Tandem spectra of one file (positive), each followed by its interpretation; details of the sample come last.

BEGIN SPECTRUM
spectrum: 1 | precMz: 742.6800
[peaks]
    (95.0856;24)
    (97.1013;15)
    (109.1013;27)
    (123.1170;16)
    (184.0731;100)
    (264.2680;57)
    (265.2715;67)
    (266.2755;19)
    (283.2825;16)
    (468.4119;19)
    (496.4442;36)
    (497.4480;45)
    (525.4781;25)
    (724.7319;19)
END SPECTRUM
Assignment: Fragments with one fitting formula: 123.1170 C9H15+, 109.1013 C8H13+, 97.1013 C7H13+, 95.0856 C7H11+. It comes off at 68.7 min.

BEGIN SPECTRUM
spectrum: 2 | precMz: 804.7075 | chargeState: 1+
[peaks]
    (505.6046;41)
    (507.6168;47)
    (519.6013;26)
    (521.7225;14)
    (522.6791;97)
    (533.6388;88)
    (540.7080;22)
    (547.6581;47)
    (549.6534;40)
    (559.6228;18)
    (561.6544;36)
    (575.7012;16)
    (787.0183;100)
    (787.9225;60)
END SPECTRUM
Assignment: The ion is C50H94NO6+. A better scan would help confirm this. It comes off at 68.8 min.

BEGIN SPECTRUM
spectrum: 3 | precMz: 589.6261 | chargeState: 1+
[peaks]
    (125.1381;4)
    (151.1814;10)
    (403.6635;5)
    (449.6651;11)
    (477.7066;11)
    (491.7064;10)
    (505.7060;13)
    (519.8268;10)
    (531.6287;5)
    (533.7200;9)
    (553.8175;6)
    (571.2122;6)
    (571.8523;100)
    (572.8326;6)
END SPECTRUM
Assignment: Reads as inorganic or metal-containing ion. It comes off at 69.1 min.

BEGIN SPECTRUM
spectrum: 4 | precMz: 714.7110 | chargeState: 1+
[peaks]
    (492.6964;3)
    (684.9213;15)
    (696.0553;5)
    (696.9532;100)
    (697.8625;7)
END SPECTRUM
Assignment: The ion is C48H92NO2+. A better scan would help confirm this. Much of the strong signal is not assigned to this ion. It comes off at 68.6 min.

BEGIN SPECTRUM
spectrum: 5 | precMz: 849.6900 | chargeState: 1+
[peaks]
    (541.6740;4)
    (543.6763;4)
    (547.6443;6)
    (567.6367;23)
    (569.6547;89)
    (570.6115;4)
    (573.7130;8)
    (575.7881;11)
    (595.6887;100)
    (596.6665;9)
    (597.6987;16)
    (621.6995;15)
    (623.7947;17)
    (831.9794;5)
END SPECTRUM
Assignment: Best ion formula, uncertain: C53H94NaO6+. A better scan would help confirm this. It comes off at 69.4 min.

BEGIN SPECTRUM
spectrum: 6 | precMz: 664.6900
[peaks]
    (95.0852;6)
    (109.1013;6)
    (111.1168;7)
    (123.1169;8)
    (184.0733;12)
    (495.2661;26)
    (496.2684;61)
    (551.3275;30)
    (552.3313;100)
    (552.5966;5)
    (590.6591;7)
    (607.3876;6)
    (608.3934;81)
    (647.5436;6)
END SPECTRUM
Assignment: Best ion formula, uncertain: C44H90NO2+. A better scan would help confirm this. It comes off at 68.3 min.

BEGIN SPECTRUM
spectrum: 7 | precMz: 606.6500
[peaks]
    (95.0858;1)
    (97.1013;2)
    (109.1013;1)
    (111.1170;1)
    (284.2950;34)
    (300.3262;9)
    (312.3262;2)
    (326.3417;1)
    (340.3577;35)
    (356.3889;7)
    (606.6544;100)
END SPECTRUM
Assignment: Best ion formula, uncertain: C41H84NO+. It comes off at 69.1 min.
Annotated peaks: m/z 606.6544 C41H84NO+ precursor; m/z 356.3889 C23H50NO+; m/z 340.3577 C22H46NO+; m/z 312.3262 C20H42NO+; m/z 300.3262 C19H42NO+; m/z 284.2950 C18H38NO+; m/z 97.1013 C7H13+
Ranked candidates for C41H83NO [M+H]+: CCCCCCCCCCCCCCCCCCCCCC(=O)NCCCCCCCCCCCCCCCCCCC (in silico): 7%; CCCCCCCCCCCCCCCCCCCCCCCNC(=O)CCCCCCCCCCCCCCCCC (in silico): 5%; something else: 88%

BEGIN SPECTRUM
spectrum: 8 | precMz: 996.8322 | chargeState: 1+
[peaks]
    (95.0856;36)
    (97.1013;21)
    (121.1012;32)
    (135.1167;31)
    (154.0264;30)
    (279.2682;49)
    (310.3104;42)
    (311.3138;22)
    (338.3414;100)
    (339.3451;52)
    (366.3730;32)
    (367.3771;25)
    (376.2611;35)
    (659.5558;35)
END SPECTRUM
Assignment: C59H115NO8P+; most likely C59H114NO8P as [M+H]+. No structure assigned. It comes off at 68.7 min.
Annotated peaks: m/z 366.3730 C24H48NO+; m/z 338.3414 C22H44NO+; m/z 310.3104 C20H40NO+; m/z 279.2682 C19H35O+; m/z 154.0264 C3H9NO4P+; m/z 135.1167 C10H15+; m/z 121.1012 C9H13+; m/z 97.1013 C7H13+; m/z 95.0856 C7H11+
Ranked candidates for C59H114NO8P [M+H]+: CCCCCCCCC=CCCCCCCCC(=O)OC(COC=CCCCCCCCCCCCCCCCC)COP(=O)(O)OCCNC(=O)CCCCCCCCCCCCCCCCC: 21%; something else: 79%

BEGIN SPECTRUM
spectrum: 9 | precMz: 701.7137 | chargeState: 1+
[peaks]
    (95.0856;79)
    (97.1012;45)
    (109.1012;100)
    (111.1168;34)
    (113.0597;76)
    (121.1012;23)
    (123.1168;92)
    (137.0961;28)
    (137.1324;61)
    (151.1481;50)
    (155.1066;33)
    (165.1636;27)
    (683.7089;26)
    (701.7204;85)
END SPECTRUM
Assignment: Candidate ion formulas, none certain: C48H93O2+ (score 0.67, explains 100%). Under C48H93O2+: fragments: 683.7089 C48H91O+, 165.1636 C12H21+, 155.1066 C9H15O2+, 151.1481 C11H19+, 137.1324 C10H17+, 137.0961 C9H13O+, 123.1168 C9H15+, 121.1012 C9H13+, 113.0597 C6H9O2+, 111.1168 C8H15+, 109.1012 C8H13+, 97.1012 C7H13+, 95.0856 C7H11+. It comes off at 69.3 min.

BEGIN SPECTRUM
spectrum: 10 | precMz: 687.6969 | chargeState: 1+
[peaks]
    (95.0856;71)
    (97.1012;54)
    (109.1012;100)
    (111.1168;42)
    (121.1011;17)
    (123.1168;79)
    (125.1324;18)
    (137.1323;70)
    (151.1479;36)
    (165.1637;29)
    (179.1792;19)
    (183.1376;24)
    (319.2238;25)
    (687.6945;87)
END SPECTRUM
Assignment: Candidate ion formulas, none certain: C47H91O2+ (score 0.63, explains 95%). Under C47H91O2+: peaks explained: 183.1376 C11H19O2+, 179.1792 C13H23+, 165.1637 C12H21+, 151.1479 C11H19+, 137.1323 C10H17+, 125.1324 C9H17+, 123.1168 C9H15+, 121.1011 C9H13+, 111.1168 C8H15+, 109.1012 C8H13+, 97.1012 C7H13+, 95.0856 C7H11+. It comes off at 69.0 min.

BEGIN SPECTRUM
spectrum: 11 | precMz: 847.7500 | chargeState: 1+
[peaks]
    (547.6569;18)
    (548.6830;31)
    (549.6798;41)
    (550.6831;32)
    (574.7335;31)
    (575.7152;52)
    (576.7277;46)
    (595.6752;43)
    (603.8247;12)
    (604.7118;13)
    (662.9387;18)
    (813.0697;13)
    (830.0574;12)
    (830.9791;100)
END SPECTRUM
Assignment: Best ion formula, uncertain: C52H99N2O6+. This ion alone may not settle the call. It comes off at 69.3 min.

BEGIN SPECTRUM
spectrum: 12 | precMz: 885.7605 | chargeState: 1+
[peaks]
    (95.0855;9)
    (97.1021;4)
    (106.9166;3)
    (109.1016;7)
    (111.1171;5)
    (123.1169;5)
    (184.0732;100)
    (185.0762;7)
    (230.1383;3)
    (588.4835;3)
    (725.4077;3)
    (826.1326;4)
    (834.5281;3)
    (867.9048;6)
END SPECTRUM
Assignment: Fragments with one fitting formula: 109.1016 C8H13+, 95.0855 C7H11+. It comes off at 69.3 min.

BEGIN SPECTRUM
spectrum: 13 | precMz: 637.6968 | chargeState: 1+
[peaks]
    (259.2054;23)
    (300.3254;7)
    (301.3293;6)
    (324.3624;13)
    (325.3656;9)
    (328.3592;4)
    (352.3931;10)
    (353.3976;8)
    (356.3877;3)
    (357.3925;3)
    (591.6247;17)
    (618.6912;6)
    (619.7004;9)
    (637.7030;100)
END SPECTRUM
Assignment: Unassigned. It comes off at 69.1 min.

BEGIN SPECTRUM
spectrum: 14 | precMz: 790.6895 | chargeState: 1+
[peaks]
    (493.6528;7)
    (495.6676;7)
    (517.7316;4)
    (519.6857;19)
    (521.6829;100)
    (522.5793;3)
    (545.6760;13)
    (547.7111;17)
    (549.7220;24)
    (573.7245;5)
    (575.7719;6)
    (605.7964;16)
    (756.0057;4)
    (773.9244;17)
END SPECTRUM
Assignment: The ion is C49H92NO6+. A better scan would help confirm this. It comes off at 68.6 min.

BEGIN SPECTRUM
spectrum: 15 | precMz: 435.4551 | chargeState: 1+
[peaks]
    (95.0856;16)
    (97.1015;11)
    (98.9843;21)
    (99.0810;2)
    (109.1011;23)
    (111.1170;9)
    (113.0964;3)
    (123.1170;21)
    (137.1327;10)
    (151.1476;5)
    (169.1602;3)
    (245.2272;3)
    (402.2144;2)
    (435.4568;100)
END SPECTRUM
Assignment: C30H59O+; most likely C30H58O as [M+H]+. No structure assigned. It comes off at 69.2 min.
Annotated peaks: m/z 435.4568 C30H59O+ precursor; m/z 151.1476 C11H19+; m/z 137.1327 C10H17+; m/z 123.1170 C9H15+; m/z 113.0964 C7H13O+; m/z 111.1170 C8H15+; m/z 109.1011 C8H13+; m/z 99.0810 C6H11O+; m/z 97.1015 C7H13+; m/z 95.0856 C7H11+
Ranked candidates for C30H58O [M+H]+: CCCCCCCCCCCCCCCCCCCCCCCC=CCCCC(C)=O (in silico): 7%; cyclotriacontanone, O=C1CCCCCCCCCCCCCCCCCCCCCCCCCCCCC1: 5%; triacont-7-en-11-one, CCCCCCC=CCCC(=O)CCCCCCCCCCCCCCCCCCC: 4%; something else: 84%

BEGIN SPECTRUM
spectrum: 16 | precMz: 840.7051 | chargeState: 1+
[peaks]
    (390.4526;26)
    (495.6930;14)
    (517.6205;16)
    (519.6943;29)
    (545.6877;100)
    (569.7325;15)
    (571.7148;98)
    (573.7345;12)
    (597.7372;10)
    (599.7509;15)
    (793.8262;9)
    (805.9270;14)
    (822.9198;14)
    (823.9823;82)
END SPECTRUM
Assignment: The ion is C53H94NO6+. A better scan would help confirm this. It comes off at 68.5 min.

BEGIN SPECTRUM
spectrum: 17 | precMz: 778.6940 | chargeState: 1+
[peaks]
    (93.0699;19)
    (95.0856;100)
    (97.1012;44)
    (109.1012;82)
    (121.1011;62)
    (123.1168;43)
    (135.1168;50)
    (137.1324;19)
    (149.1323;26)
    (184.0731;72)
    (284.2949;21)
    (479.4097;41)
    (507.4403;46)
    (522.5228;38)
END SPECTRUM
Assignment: Fragments with one fitting formula: 149.1323 C11H17+, 137.1324 C10H17+, 135.1168 C10H15+, 123.1168 C9H15+, 121.1011 C9H13+, 109.1012 C8H13+, 97.1012 C7H13+, 95.0856 C7H11+, 93.0699 C7H9+. It comes off at 68.5 min.

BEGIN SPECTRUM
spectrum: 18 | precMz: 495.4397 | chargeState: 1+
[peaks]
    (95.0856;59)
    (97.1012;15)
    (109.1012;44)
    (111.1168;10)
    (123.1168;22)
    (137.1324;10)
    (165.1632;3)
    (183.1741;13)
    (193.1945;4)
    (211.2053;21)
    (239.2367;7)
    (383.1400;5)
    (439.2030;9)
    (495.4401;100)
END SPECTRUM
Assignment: Best ion formula, uncertain: C31H59O4+. It comes off at 68.8 min.
Annotated peaks: m/z 495.4401 C31H59O4+ precursor; m/z 239.2367 C16H31O+; m/z 211.2053 C14H27O+; m/z 193.1945 C14H25+; m/z 183.1741 C12H23O+; m/z 165.1632 C12H21+; m/z 137.1324 C10H17+; m/z 123.1168 C9H15+; m/z 111.1168 C8H15+; m/z 109.1012 C8H13+; m/z 97.1012 C7H13+; m/z 95.0856 C7H11+

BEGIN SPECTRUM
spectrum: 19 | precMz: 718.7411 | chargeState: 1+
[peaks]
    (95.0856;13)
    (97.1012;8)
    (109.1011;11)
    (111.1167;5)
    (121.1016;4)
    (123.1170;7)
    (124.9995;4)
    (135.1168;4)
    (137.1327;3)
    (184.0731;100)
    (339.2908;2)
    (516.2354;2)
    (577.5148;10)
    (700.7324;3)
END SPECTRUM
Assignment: Fragments with one fitting formula: 123.1170 C9H15+, 111.1167 C8H15+, 109.1011 C8H13+, 97.1012 C7H13+, 95.0856 C7H11+. It comes off at 69.4 min.

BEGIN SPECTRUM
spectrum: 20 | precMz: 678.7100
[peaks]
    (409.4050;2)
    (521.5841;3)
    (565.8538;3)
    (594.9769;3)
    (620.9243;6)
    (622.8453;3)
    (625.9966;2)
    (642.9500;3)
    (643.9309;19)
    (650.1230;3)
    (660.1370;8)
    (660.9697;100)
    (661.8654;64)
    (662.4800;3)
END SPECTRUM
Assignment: Best ion formula, uncertain: C45H92NO2+. A better scan would help confirm this. It comes off at 69.2 min.

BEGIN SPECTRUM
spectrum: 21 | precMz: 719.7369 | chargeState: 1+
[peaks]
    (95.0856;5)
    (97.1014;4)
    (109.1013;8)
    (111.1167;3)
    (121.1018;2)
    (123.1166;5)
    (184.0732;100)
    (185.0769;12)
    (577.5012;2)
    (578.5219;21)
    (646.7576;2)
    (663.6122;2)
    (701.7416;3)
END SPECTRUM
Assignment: Fragments with one fitting formula: 123.1166 C9H15+, 109.1013 C8H13+, 95.0856 C7H11+. It comes off at 68.7 min.

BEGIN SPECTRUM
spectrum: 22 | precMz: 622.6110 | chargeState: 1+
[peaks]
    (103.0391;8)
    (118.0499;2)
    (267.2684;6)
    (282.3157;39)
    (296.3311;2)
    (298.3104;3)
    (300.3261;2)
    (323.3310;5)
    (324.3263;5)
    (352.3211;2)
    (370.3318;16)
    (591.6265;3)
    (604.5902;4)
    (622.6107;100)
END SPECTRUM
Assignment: Best ion formula, uncertain: C40H80NO3+. A better scan would help confirm this. It comes off at 69.2 min.
Annotated peaks: m/z 622.6107 C40H80NO3+ precursor; m/z 370.3318 C22H44NO3+; m/z 352.3211 C22H42NO2+; m/z 324.3263 C21H42NO+; m/z 323.3310 C22H43O+; m/z 300.3261 C19H42NO+; m/z 298.3104 C19H40NO+; m/z 296.3311 C20H42N+; m/z 282.3157 C19H40N+; m/z 267.2684 C18H35O+; m/z 118.0499 C4H8NO3+; m/z 103.0391 C4H7O3+

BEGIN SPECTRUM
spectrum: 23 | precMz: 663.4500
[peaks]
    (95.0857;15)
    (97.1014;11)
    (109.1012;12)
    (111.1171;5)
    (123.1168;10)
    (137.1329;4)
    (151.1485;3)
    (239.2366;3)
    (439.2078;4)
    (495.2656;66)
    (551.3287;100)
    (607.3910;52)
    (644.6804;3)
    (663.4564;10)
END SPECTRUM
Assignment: Likely Tris(2,4-di-tert-butylphenyl)phosphate, CC(C)(C)c1ccc(OP(=O)(Oc2ccc(C(C)(C)C)cc2C(C)(C)C)Oc2ccc(C(C)(C)C)cc2C(C)(C)C)c(C(C)(C)C)c1 (C42H63O4P, [M+H]+). Likely class: Organic phosphoric acids and derivatives. It comes off at 68.4 min.
Annotated peaks: m/z 663.4564 C42H64O4P+ precursor; m/z 607.3910 C38H56O4P+ (loss of C4H8); m/z 551.3287 C34H48O4P+; m/z 495.2656 C30H40O4P+; m/z 137.1329 C10H17+; m/z 123.1168 C9H15+; m/z 111.1171 C8H15+; m/z 109.1012 C8H13+; m/z 97.1014 C7H13+; m/z 95.0857 C7H11+
Ranked candidates for C42H63O4P [M+H]+: Tris(2,4-di-tert-butylphenyl)phosphate, CC(C)(C)c1ccc(OP(=O)(Oc2ccc(C(C)(C)C)cc2C(C)(C)C)Oc2ccc(C(C)(C)C)cc2C(C)(C)C)c(C(C)(C)C)c1: 77%; tris(3,5-ditert-butylphenyl) phosphate, CC(C)(C)c1cc(OP(=O)(Oc2cc(C(C)(C)C)cc(C(C)(C)C)c2)Oc2cc(C(C)(C)C)cc(C(C)(C)C)c2)cc(C(C)(C)C)c1: 4%; something else: 19%

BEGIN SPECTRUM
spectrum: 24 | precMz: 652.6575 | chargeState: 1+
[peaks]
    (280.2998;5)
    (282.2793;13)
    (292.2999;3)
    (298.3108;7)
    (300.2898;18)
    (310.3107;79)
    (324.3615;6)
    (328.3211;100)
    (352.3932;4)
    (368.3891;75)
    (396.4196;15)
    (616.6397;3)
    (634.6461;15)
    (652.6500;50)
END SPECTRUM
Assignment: Likely the lipid Cer 42:0;O2 (C42H85NO3, [M+H]+). It comes off at 68.5 min.
Annotated peaks: m/z 634.6461 C42H84NO2+ (loss of H2O); m/z 396.4196 C26H54NO+; m/z 368.3891 C24H50NO+; m/z 352.3932 C24H50N+; m/z 328.3211 C20H42NO2+; m/z 324.3615 C22H46N+; m/z 310.3107 C20H40NO+; m/z 300.2898 C18H38NO2+; m/z 298.3108 C19H40NO+; m/z 282.2793 C18H36NO+; m/z 280.2998 C19H38N+

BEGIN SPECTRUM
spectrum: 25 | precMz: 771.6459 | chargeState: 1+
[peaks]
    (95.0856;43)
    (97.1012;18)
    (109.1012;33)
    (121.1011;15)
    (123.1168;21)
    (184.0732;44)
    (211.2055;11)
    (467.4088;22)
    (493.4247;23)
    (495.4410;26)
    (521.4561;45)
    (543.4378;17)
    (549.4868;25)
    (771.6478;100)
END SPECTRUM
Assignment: Fragments with one fitting formula: 123.1168 C9H15+, 121.1011 C9H13+, 109.1012 C8H13+, 97.1012 C7H13+, 95.0856 C7H11+. It comes off at 68.9 min.

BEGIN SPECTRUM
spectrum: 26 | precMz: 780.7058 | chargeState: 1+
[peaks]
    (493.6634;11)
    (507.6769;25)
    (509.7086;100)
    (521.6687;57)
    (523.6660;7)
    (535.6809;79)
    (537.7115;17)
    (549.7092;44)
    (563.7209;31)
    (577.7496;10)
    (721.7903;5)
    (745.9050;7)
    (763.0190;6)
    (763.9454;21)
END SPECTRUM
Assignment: The ion is C48H94NO6+. A better scan would help confirm this. It comes off at 69.2 min.

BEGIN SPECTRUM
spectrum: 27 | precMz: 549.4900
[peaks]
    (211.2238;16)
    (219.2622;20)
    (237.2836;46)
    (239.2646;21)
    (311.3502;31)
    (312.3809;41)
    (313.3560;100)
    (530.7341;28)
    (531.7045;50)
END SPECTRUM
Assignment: The ion is C35H65O4+. A better scan would help confirm this. It comes off at 69.4 min.

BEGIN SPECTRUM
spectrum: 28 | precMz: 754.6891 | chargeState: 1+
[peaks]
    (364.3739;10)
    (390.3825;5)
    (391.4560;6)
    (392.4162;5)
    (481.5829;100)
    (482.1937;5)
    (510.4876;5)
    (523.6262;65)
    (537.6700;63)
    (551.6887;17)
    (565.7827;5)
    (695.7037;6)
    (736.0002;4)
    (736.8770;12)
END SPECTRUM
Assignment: Best ion formula, uncertain: C46H92NO6+. It comes off at 69.3 min.

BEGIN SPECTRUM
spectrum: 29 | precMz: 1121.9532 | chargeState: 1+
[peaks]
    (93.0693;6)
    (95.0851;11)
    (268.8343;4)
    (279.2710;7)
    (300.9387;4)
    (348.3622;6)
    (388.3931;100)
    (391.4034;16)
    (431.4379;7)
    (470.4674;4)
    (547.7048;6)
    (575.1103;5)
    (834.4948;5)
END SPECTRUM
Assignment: Fragments with one fitting formula: 95.0851 C7H11+, 93.0693 C7H9+. It comes off at 68.7 min.

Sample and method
Sample origin: Homo sapiens
Acquired on: LTQ Orbitrap Velos
Study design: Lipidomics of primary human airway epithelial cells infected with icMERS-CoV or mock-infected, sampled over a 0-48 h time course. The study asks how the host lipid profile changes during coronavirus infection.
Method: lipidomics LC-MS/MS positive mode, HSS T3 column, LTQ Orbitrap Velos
Treatment: mock infection
Material: primary human airway epithelial cells
Time: 0 h
Data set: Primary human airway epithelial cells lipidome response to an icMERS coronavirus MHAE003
